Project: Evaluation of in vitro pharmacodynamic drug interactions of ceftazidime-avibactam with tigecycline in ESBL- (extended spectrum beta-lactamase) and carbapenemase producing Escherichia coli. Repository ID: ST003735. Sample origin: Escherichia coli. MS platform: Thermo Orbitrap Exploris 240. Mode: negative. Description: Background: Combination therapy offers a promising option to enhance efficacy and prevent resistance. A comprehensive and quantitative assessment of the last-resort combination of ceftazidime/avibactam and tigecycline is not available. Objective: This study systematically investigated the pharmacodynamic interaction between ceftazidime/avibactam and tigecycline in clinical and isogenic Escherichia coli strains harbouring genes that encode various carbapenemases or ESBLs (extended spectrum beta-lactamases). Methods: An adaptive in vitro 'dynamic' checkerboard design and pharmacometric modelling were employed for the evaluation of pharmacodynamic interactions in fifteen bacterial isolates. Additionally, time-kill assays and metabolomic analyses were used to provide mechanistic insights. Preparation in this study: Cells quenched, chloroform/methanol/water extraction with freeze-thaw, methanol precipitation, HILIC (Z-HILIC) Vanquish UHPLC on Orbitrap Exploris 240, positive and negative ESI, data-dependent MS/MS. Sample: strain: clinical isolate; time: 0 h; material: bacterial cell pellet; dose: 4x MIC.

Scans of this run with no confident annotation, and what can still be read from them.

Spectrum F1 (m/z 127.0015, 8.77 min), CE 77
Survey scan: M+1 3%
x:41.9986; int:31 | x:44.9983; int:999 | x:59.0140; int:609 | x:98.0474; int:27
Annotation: Reads as salt cluster ion (C3H4O4Na-). (p = 0.97)

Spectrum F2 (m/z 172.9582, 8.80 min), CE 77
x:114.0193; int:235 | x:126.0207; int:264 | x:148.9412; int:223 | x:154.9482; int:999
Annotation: Tentative composition C2H5O5S2-. This scan alone may not settle the call. (p = 0.87).
Peak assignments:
  154.9482: C2H3O4S2- (H2O lost)

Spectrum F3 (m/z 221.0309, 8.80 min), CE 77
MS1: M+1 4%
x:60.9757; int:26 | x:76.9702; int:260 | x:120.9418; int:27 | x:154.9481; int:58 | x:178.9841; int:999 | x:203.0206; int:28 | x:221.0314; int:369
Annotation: Reads as inorganic or metal-containing ion. (p = 0.80)

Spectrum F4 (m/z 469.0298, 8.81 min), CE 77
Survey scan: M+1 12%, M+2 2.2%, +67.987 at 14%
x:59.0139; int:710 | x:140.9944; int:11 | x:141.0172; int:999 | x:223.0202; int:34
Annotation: Reads as salt cluster ion (C12H18O12Na5-). (p = 0.92)

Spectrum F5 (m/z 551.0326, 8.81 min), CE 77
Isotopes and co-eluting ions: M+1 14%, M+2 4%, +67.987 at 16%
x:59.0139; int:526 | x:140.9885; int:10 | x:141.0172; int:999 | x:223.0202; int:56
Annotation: Reads as salt cluster ion (C14H21O14Na6-). (p = 0.94)

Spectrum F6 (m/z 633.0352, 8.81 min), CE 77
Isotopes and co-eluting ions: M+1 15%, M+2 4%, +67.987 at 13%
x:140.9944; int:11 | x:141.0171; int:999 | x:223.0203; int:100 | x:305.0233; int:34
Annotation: Reads as salt cluster ion (C16H24O16Na7-). (p = 0.73)

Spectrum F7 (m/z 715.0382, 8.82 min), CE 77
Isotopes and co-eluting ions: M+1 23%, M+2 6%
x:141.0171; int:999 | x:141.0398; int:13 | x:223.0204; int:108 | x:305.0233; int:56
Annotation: Reads as salt cluster ion (C18H27O18Na8-). (p = 0.65)

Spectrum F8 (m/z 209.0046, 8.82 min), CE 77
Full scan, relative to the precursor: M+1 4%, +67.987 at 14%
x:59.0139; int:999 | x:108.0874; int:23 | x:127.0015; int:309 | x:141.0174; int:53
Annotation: Reads as salt cluster ion (C5H7O6Na2-). (p = 0.97)

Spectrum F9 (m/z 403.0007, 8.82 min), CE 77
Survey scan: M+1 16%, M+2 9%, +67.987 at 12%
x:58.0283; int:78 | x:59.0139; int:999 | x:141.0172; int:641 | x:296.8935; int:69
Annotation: Reads as salt cluster ion (C8H15O12PNa3-). (p = 0.95)

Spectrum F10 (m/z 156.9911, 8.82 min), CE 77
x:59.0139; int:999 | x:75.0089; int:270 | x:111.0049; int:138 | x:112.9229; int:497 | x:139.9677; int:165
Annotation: Neutral losses: H3PO4 to 59.0139.

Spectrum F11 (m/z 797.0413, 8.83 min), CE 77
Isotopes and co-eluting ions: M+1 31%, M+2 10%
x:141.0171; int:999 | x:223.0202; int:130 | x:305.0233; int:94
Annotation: Reads as salt cluster ion (C20H30O20Na9-). (p = 0.82)

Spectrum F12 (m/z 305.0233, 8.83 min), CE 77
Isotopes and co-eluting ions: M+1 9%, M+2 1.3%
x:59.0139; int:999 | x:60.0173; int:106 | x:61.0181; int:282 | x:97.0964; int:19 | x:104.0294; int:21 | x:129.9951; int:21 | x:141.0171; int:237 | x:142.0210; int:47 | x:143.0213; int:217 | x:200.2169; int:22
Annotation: Reads as salt cluster ion (C8H12O8Na3-). (p = 0.96)

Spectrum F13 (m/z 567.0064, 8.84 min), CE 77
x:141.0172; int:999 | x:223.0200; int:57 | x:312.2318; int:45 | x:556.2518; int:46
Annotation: Reads as salt cluster ion (C12H21O16PNa5-). This scan alone may not settle the call. (p = 0.74)

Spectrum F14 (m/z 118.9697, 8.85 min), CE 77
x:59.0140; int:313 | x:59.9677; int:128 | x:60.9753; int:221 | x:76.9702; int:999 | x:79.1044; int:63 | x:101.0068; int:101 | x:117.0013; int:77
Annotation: Reads as inorganic or metal-containing ion. (p = 0.80)

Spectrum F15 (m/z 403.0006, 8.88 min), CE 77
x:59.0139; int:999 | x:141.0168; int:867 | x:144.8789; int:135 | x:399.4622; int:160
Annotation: Reads as salt cluster ion (C10H15O10Na3K-). This scan alone may not settle the call. (p = 0.95)
